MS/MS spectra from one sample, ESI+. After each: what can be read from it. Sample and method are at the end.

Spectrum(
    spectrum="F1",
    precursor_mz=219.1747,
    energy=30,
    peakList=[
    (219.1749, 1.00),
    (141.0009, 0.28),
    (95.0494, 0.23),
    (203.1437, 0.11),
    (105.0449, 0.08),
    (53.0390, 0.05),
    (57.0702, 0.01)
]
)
Composition C15H23O+; not identified further. The spectrum may be mixed. Retention time: 128 s.
Annotated peaks: m/z 53.0390 C4H5+ (C11H18O lost); m/z 57.0702 C4H9+ (C11H14O lost); m/z 95.0494 C6H7O+ (C9H16 lost); m/z 203.1437 C14H19O+ (CH4 lost); m/z 219.1749 C15H23O+ (precursor)
Candidates for C15H24O2 [M+H-H2O]+, with the chance of each: 3,5-Di-tert-butyl-4-hydroxybenzyl alcohol, CC(C)(C)c1cc(CO)cc(C(C)(C)C)c1O: 0.30; not listed: 0.70

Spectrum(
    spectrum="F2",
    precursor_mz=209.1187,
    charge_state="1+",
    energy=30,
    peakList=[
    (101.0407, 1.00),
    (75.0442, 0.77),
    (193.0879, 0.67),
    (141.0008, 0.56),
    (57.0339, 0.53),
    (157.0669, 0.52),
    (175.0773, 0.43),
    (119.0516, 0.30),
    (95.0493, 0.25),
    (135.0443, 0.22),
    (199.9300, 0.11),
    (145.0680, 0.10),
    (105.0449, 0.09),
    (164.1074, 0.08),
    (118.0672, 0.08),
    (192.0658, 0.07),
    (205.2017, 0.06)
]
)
Fragments with one fitting formula: 95.0493 C6H7O+, 75.0442 C3H7O2+, 57.0339 C3H5O+. No formula scored well. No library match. Retention time: 176 s.

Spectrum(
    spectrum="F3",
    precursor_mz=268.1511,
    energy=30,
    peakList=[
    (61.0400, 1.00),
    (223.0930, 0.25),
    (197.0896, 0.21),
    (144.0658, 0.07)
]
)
Neutral losses: C2H7N to 223.0930. Formula candidates: C9H22N3O6+ 0.66. If right, neutral C9H21N3O6, [M+H]+. Under C9H22N3O6+: main product ions: 223.0930 C7H15N2O6+, 144.0658 C6H10NO3+. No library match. Retention time: 486 s.

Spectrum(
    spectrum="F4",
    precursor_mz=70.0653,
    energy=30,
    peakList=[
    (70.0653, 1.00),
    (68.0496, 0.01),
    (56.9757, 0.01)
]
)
Composition C4H8N+; not identified further. A better scan would help confirm this. Retention time: 577 s.

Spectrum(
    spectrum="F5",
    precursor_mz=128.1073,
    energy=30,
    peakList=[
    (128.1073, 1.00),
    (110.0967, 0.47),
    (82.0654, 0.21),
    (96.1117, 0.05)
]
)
C7H14NO+; most likely C7H13NO as [M+H]+. No structure assigned. Retention time: 398 s.
Annotated peaks: m/z 82.0654 C5H8N+ (C2H6O lost); m/z 110.0967 C7H12N+ (H2O lost); m/z 128.1073 C7H14NO+ (precursor)
Candidates for C7H13NO [M+H]+, with the chance of each: 3-quinuclidinol, OC1CN2CCC1CC2: 0.37; 1-azabicyclo[3.2.1]octan-4-ol, OC1CCN2CCC1C2: 0.04; not listed: 0.59

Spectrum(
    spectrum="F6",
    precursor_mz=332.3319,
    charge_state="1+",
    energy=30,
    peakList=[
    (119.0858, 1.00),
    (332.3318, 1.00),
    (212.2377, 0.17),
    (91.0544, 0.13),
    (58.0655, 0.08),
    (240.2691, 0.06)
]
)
[M]+ of C23H42N; probably dodecyl-[(4-ethylphenyl)methyl]-dimethylazanium, CCCCCCCCCCCC[N+](C)(C)Cc1ccc(CC)cc1 or a near isomer. Likely class: Benzene and substituted derivatives. Retention time: 105 s.
Annotated peaks: m/z 58.0655 C3H8N+; m/z 91.0544 C7H7+; m/z 119.0858 C9H11+; m/z 212.2377 C14H30N+ (C9H12 lost); m/z 240.2691 C16H34N+ (C7H8 lost); m/z 332.3318 C23H42N+ (precursor)
Candidates for C23H42N [M]+, with the chance of each: dodecyl-[(4-ethylphenyl)methyl]-dimethylazanium, CCCCCCCCCCCC[N+](C)(C)Cc1ccc(CC)cc1: 0.72; not listed: 0.28

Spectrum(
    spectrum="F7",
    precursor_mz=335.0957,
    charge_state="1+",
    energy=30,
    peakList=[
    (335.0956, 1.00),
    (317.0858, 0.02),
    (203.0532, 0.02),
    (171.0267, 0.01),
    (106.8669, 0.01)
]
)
C11H20NaO10+; most likely C11H20O10 as [M+Na]+. No structure assigned. Retention time: 504 s.
Annotated peaks: m/z 171.0267 C5H8NaO5+ (C6H12O5 lost); m/z 203.0532 C6H12NaO6+ (C5H8O4 lost); m/z 317.0858 C11H18NaO9+ (H2O lost); m/z 335.0956 C11H20NaO10+ (precursor)
Candidates for C11H20O10 [M+Na]+, with the chance of each: Vicianose, OC1COC(OCC2OC(O)C(O)C(O)C2O)C(O)C1O: 0.30; sambubiose, OCC1OC(O)C(OC2OCC(O)C(O)C2O)C(O)C1O: 0.12; OCC1OC(O)(CO)C(OC2OCC(O)C(O)C2O)C1O: 0.08; Arabino-galactose, OCC1OC(O)C(O)C(OC2OCC(O)C(O)C2O)C1O: 0.07; not listed: 0.43

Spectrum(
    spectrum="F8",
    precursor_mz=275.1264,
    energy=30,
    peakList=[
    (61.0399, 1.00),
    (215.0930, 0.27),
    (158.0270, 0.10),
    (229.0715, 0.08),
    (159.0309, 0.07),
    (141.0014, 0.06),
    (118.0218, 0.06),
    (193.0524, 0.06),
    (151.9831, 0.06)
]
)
No formula scored well. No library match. Retention time: 177 s.

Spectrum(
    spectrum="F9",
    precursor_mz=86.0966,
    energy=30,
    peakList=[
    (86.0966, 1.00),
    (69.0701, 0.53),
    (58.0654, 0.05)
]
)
Composition C5H12N+; not identified further. A better scan would help confirm this. Retention time: 374 s.
Annotated peaks: m/z 58.0654 C3H8N+ (C2H4 lost); m/z 69.0701 C5H9+ (NH3 lost); m/z 86.0966 C5H12N+ (precursor)

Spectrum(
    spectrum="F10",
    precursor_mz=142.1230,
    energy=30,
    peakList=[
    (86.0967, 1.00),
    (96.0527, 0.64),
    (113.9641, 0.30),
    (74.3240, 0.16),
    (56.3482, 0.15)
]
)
Composition C8H16NO+; not identified further. May be an in-source fragment. Some main peaks are unassigned, so the spectrum may be mixed. The spectrum may be mixed. Retention time: 93 s.

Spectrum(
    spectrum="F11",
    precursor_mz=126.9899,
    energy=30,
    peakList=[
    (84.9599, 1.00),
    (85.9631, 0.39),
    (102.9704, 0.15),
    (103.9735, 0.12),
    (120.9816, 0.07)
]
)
Likely inorganic or metal-containing ion. Retention time: 629 s.

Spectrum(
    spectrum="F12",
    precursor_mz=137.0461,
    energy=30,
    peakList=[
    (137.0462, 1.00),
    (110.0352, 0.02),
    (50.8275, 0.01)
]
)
[M+H]+ of C5H4N4O; probably Allopurinol, Oc1ncnc2n[nH]cc12 or a near isomer. A better scan would help confirm this. Retention time: 389 s.
Annotated peaks: m/z 110.0352 C4H4N3O+ (HCN lost); m/z 137.0462 C5H5N4O+ (precursor)
Candidates for C5H4N4O [M+H]+, with the chance of each: Allopurinol, Oc1ncnc2n[nH]cc12: 0.44; Hypoxanthine, Oc1ncnc2nc[nH]c12: 0.05; 2-Hydroxypurine, O=c1ncc2[nH]cnc2[nH]1: 0.03; not listed: 0.48

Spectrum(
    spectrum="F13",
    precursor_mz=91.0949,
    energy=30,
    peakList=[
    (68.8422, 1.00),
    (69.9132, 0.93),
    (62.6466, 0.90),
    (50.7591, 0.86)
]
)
Ion formula probably C4H12NO+. The selected precursor is its M+1 isotope peak. Retention time: 649 s.

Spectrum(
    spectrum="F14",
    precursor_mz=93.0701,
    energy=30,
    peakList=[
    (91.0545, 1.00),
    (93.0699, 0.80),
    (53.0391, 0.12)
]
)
Composition C7H9+; not identified further. Retention time: 293 s.

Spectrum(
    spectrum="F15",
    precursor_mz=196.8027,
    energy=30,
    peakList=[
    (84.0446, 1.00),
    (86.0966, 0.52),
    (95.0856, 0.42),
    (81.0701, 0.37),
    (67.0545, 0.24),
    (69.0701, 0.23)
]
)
No formula scored well. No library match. The spectrum may be mixed. Retention time: 323 s.

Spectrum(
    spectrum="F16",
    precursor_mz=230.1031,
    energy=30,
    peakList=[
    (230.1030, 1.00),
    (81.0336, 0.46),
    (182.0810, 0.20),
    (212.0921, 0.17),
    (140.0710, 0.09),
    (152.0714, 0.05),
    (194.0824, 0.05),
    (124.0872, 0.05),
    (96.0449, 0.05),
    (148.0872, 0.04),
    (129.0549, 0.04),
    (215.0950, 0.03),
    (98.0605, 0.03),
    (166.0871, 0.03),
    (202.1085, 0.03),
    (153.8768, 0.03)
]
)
Ion formula probably C10H16NO5+. Retention time: 204 s.
Annotated peaks: m/z 81.0336 C5H5O+ (C5H11NO4 lost); m/z 96.0449 C5H6NO+ (C5H10O4 lost); m/z 98.0605 C5H8NO+ (C5H8O4 lost); m/z 129.0549 C6H9O3+ (C4H7NO2 lost); m/z 140.0710 C7H10NO2+ (C3H6O3 lost); m/z 152.0714 C8H10NO2+ (C2H6O3 lost); m/z 166.0871 C9H12NO2+ (CH2O2 + H2O lost); m/z 182.0810 C9H12NO3+ (CH4O2 lost); m/z 194.0824 C10H12NO3+ (2 H2O lost); m/z 202.1085 C9H16NO4+ (CO lost); m/z 212.0921 C10H14NO4+ (H2O lost); m/z 230.1030 C10H16NO5+ (precursor)
Candidates for C10H17NO6 [M+H-H2O]+, with the chance of each: C=CC(=O)N(C)C1C(O)OC(CO)C(O)C1O: 0.10; CC(=O)N(C(C)=O)C1COC(CO)C(O)C1O (in silico): 0.05; not listed: 0.85

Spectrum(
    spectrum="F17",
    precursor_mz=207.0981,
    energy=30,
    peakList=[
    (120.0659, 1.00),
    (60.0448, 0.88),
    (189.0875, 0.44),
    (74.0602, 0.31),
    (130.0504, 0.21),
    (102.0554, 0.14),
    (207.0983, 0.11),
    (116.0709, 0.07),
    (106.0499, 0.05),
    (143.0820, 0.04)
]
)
[M+H]+ of C7H14N2O5; probably Serinylthreonine, CC(O)C(NC(=O)C(N)CO)C(=O)O or a near isomer. Likely class: Carboxylic acids and derivatives. Retention time: 555 s.
Annotated peaks: m/z 60.0448 C2H6NO+ (C5H9NO4 lost); m/z 74.0602 C3H8NO+ (C4H7NO4 lost); m/z 102.0554 C4H8NO2+ (C3H7NO3 lost); m/z 106.0499 C3H8NO3+ (C4H7NO2 lost); m/z 116.0709 C5H10NO2+ (C2H5NO3 lost); m/z 120.0659 C4H10NO3+ (C3H5NO2 lost); m/z 130.0504 C5H8NO3+ (C2H7NO2 lost); m/z 143.0820 C6H11N2O2+ (CH2O2 + H2O lost); m/z 189.0875 C7H13N2O4+ (H2O lost); m/z 207.0983 C7H15N2O5+ (precursor)
Candidates for C7H14N2O5 [M+H]+, with the chance of each: Serinylthreonine, CC(O)C(NC(=O)C(N)CO)C(=O)O: 0.71; not listed: 0.29

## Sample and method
Instrument: Thermo Q Exactive Plus Orbitrap
Study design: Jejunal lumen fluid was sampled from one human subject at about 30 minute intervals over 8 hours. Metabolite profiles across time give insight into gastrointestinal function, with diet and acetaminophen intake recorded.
Run details: run type: pooled QC; method: HILIC, positive mode; material: Jejunum
Study: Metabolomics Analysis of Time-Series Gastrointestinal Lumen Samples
